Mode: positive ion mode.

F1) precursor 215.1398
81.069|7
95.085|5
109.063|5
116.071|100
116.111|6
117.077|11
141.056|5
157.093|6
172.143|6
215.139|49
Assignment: Best ion formula, uncertain: C10H19N2O3+. (p = 0.68). RT 1.8 min.
Assigned peaks: 81.069 C6H9+; 116.071 C5H10NO2+; 141.056 C7H9O3+; 215.139 precursor

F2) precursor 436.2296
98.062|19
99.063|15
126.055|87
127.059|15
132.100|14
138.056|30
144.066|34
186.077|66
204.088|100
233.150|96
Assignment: Ion C18H34N3O9+, likely [M+H]+ of C18H33N3O9; structure open. Likely class: Organooxygen compounds. (p = 0.94). RT 2.4 min.
Assigned peaks: 126.055 C6H8NO2+; 138.056 C7H8NO2+; 144.066 C6H10NO3+; 186.077 C8H12NO4+; 233.150 C10H21N2O4+
Chance of each structure for C18H33N3O9 [M+H]+: 0.10 CC(=O)NC1C(OC(C)C(N)C(=O)NC(CC(C)C)C(=O)O)OC(CO)C(O)C1O (in silico); 0.06 CCC(C)C(NC(=O)C(N)C(C)OC1OC(CO)C(O)C(O)C1NC(C)=O)C(=O)O (in silico); 0.84 other

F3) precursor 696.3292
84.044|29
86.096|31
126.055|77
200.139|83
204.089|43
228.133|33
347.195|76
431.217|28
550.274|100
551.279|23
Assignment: Ion C28H50N5O15+, likely [M+H]+ of C28H49N5O15; structure open. (p = 0.77). RT 2.5 min.
Assigned peaks: 84.044 C4H6NO+; 86.096 C5H12N+; 126.055 C6H8NO2+; 200.139 C9H18N3O2+; 204.089 C11H12N2O2+•; 431.217 C20H33NO9+•; 550.274 C22H40N5O11+
Chance of each structure for C28H49N5O15 [M+H]+: 0.12 CC(=O)NC1C(NC(=O)CC(N)C(=O)NC(CC(C)C)C(=O)NC(C(=O)O)C(C)OC2OC(C)C(O)C(O)C2O)OC(CO)C(O)C1O (in silico); 0.88 other

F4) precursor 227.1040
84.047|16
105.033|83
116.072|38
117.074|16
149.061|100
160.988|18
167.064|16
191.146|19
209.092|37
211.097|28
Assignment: Ion formula C10H15N2O4+; adduct and structure open. This scan alone may not settle the call. RT 2.0 min.

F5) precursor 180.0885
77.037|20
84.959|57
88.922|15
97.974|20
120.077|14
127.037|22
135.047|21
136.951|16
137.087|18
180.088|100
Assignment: No confident match or formula. RT 1.0 min.

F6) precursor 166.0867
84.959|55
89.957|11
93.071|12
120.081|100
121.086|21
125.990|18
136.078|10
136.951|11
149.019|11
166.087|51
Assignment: Ion C9H12NO2+, likely [M+H]+ of C9H11NO2; structure open. RT 1.5 min.

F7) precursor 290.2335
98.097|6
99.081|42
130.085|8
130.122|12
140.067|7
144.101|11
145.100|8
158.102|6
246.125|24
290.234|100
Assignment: Ion C15H32NO4+, likely [M+H]+ of C15H31NO4; structure open. (p = 0.86). RT 2.6 min.
Assigned peaks: 98.097 C6H12N+; 99.081 C6H11O+; 130.122 C7H16NO+; 144.101 C7H14NO2+; 290.234 precursor

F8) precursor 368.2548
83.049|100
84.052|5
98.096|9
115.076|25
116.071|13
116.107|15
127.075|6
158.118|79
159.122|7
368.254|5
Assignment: Ranked ion formulas (unconfirmed): C19H34N3O4+, score 0.62. If right, neutral C19H33N3O4, [M+H]+. If C19H34N3O4+: fragment formulas: 158.118 C8H16NO2+, 127.075 C7H11O2+, 116.107 C6H14NO+, 116.071 C5H10NO2+, 115.076 C6H11O2+, 98.096 C6H12N+, 83.049 C5H7O+. RT 2.8 min.

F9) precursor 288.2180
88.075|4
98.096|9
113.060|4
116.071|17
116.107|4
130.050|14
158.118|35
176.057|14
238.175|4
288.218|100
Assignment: Best ion formula, uncertain: C15H30NO4+. Likely class: Carboxylic acids and derivatives. (p = 0.86). RT 2.8 min.
Assigned peaks: 88.075 C4H10NO+; 98.096 C6H12N+; 113.060 C6H9O2+; 116.071 C5H10NO2+; 116.107 C6H14NO+; 130.050 C5H8NO3+; 158.118 C8H16NO2+; 288.218 precursor

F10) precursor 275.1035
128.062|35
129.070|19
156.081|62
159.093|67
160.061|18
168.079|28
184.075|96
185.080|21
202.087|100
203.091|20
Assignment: Fragments with one fitting formula: 156.081 C11H10N+, 129.070 C10H9+. RT 2.8 min.

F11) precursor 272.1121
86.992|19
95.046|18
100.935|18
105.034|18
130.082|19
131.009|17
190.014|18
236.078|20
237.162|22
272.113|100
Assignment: Unknown. RT 1.2 min.

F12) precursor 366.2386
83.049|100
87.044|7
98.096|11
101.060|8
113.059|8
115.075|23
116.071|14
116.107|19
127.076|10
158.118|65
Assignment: Fragments with one fitting formula: 158.118 C8H16NO2+, 127.076 C7H11O2+, 116.107 C6H14NO+, 116.071 C5H10NO2+, 115.075 C6H11O2+, 101.060 C5H9O2+, 98.096 C6H12N+, 87.044 C4H7O2+. Ranked ion formulas (unconfirmed): C19H32N3O4+, score 0.11. RT 2.8 min.

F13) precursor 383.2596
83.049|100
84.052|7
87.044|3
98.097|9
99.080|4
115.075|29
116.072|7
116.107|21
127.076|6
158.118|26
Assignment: Fragments with one fitting formula: 158.118 C8H16NO2+, 127.076 C7H11O2+, 98.097 C6H12N+. RT 2.7 min.

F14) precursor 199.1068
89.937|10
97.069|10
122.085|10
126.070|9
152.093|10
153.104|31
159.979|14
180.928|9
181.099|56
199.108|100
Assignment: Fragments with one fitting formula: 152.093 C6H10N5+. RT 1.4 min.

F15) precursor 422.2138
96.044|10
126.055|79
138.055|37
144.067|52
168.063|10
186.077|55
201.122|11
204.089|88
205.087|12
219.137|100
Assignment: Ion C17H32N3O9+, likely [M+H]+ of C17H31N3O9; structure open. Likely class: Organooxygen compounds. (p = 0.90). RT 0.7 min.
Assigned peaks: 96.044 C5H6NO+; 126.055 C6H8NO2+; 138.055 C7H8NO2+; 168.063 C3H10N3O5+; 186.077 C8H12NO4+; 204.089 C11H12N2O2+•; 219.137 C12H17N3O+•
Chance of each structure for C17H31N3O9 [M+H]+: 0.17 CC(=O)NC1C(OC(C)C(N)C(=O)NC(C(=O)O)C(C)C)OC(CO)C(O)C1O (in silico); 0.83 other

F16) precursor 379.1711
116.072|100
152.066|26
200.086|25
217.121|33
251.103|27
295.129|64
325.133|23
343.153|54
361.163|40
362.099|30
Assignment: Best ion formula, uncertain: C15H27N2O9+. This scan alone may not settle the call. RT 0.8 min.

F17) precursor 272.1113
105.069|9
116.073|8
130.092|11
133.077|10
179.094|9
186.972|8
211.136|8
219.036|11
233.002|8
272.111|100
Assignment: Best ion formula, uncertain: C10H19NNaO6+. This ion alone may not settle the call. RT 1.6 min.

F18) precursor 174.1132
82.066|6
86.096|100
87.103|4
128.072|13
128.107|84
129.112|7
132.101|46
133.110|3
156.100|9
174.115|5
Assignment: Ion C8H16NO3+, likely [M+H]+ of C8H15NO3; structure open. Likely class: Carboxylic acids and derivatives. This scan alone may not settle the call. (p = 0.92). RT 2.8 min.
Assigned peaks: 82.066 C5H8N+; 86.096 C5H12N+; 128.107 C7H14NO+; 132.101 C6H14NO2+
Chance of each structure for C8H15NO3 [M+H]+: 0.46 N-acetyl-l-leucine, CC(=O)NC(CC(C)C)C(=O)O; 0.09 N-Acetyl-allo-isoleucine, CCC(C)C(NC(C)=O)C(=O)O; 0.03 N-acetyl-d-norleucine, CCCCC(NC(C)=O)C(=O)O; 0.42 other

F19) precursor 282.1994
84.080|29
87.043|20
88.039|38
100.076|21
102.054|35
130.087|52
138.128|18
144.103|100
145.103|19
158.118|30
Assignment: Fragments with one fitting formula: 138.128 C9H16N+. RT 2.7 min.

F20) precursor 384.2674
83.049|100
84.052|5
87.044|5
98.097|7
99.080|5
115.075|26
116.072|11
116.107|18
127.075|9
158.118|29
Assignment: Fragments with one fitting formula: 115.075 C6H11O2+, 98.097 C6H12N+. Ranked ion formulas (unconfirmed): C21H39NO3P+, score 0.19. RT 2.8 min.

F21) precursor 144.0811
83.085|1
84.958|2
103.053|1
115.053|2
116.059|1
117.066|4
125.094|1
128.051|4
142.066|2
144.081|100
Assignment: Ion formula C10H10N+; adduct and structure open. RT 2.7 min.

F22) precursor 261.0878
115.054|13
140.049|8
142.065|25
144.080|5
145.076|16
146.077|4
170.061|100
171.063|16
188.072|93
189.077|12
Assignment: [M+H]+ of C13H12N2O4; best candidate, uncertain: O=C(O)C1Cc2c([nH]c3ccccc23)C(C(=O)O)N1. (p = 0.57). RT 2.6 min.
Assigned peaks: 115.054 C9H7+; 140.049 C10H6N+; 142.065 C10H8N+; 145.076 C9H9N2+; 170.061 C11H8NO+; 188.072 C11H10NO2+
Chance of each structure for C13H12N2O4 [M+H]+: 0.57 O=C(O)C1Cc2c([nH]c3ccccc23)C(C(=O)O)N1; 0.43 other

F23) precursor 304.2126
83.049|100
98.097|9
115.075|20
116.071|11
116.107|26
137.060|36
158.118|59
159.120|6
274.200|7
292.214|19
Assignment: Best ion formula, uncertain: C15H30NO5+. (p = 0.53). RT 2.7 min.
Assigned peaks: 83.049 C5H7O+; 98.097 C6H12N+; 115.075 C6H11O2+; 116.071 C5H10NO2+; 116.107 C6H14NO+; 137.060 C8H9O2+; 158.118 C8H16NO2+

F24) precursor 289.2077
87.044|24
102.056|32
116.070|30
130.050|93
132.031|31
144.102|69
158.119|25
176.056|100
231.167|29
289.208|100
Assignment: Fragments with one fitting formula: 87.044 C4H7O2+. RT 2.7 min.

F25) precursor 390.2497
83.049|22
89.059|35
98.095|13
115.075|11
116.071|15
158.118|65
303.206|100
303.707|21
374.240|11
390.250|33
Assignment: Fragments with one fitting formula: 158.118 C8H16NO2+, 116.071 C5H10NO2+, 83.049 C5H7O+. RT 2.8 min.

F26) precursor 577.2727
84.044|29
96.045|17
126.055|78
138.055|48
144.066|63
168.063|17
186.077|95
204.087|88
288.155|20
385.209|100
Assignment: Best ion formula, uncertain: C24H41N4O12+. This ion alone may not settle the call. (p = 0.63). RT 2.6 min.
Assigned peaks: 84.044 C4H6NO+; 96.045 C5H6NO+; 126.055 C6H8NO2+; 138.055 C7H8NO2+; 144.066 C6H10NO3+; 186.077 C8H12NO4+; 204.087 C8H14NO5+; 288.155 C12H22N3O5+; 385.209 C17H29N4O6+

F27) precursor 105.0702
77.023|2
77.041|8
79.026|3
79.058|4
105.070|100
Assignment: Best ion formula, uncertain: C8H9+. RT 1.5 min.

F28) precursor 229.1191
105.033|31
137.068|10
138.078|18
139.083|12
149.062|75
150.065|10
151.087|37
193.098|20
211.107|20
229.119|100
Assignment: Best ion formula, uncertain: C10H17N2O4+. (p = 0.57). RT 1.3 min.
Assigned peaks: 105.033 C7H5O+; 151.087 C8H11N2O+; 193.098 C10H13N2O2+; 211.107 C10H15N2O3+; 229.119 precursor

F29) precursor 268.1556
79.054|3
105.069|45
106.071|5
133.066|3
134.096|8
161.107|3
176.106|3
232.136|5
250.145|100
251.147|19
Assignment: Best ion formula, uncertain: C14H22NO4+. This scan alone may not settle the call. RT 2.7 min.

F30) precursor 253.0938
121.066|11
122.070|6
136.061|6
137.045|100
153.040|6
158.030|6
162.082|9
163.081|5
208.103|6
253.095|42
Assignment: Ion formula C10H13N4O4+; adduct and structure open. This scan alone may not settle the call. (p = 0.96). RT 0.7 min.
Assigned peaks: 136.061 C4H10NO4+; 137.045 C5H5N4O+; 253.095 precursor
Chance of each structure for C10H12N4O4 [M+H]+: 0.09 Deoxyinosine, O=c1[nH]cnc2c1ncn2C1CC(O)C(CO)O1; 0.04 O=c1[nH]cnc2c1ncn2C1OC(CO)CC1O; 0.87 other

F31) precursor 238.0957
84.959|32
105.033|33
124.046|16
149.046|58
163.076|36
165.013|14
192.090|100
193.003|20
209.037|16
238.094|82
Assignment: Losses from the precursor: CH2O2 to 192.090. RT 2.0 min.

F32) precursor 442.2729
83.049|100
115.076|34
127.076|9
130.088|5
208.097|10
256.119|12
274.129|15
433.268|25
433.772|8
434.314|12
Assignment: Ranked ion formulas (unconfirmed): C23H41NO5P+, score 0.84. If right, neutral C23H40NO5P, [M+H]+. If C23H41NO5P+: fragment formulas: 127.076 C7H11O2+, 115.076 C6H11O2+, 83.049 C5H7O+. RT 2.8 min.

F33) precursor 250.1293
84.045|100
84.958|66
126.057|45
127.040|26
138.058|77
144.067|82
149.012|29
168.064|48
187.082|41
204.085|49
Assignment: Best ion formula, uncertain: C10H20NO6+. Much of the strong signal is not assigned to this ion. RT 1.6 min.

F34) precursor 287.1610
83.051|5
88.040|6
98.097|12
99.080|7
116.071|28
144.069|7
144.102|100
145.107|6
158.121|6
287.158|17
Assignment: Ion C13H23N2O5+, likely [M+H]+ of C13H22N2O5; structure open. Likely class: Carboxylic acids and derivatives. (p = 0.84). RT 2.6 min.
Assigned peaks: 88.040 C3H6NO2+; 98.097 C6H12N+; 99.080 C6H11O+; 116.071 C5H10NO2+; 144.102 C7H14NO2+; 287.158 precursor

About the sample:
Species: Homo sapiens
MS platform: maXis
Run details: material: stool; treatment: antibiotic use: <1 week; clinical group: rotavirus vaccine non-responder; extract: 90% ethanol; cesarean delivery: No
Dataset: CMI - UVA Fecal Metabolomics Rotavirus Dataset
